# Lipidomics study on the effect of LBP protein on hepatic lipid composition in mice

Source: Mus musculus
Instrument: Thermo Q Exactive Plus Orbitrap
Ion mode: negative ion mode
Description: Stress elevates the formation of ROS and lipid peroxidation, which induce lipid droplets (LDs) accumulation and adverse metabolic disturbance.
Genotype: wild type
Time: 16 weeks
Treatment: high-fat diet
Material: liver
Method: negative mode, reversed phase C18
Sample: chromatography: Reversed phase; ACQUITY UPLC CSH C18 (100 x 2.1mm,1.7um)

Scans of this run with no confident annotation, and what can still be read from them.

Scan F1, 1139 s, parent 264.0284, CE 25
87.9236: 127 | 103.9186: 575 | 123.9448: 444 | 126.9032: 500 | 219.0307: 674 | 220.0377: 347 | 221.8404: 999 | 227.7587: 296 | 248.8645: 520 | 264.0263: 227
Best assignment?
Reads as inorganic or metal-containing ion.

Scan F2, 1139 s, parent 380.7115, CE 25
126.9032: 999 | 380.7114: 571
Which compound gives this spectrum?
Reads as inorganic or metal-containing ion.

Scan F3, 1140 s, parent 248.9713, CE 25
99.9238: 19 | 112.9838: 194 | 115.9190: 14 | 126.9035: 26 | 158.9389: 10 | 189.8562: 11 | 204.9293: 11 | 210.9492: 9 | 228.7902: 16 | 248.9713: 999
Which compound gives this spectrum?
Reads as inorganic or metal-containing ion.
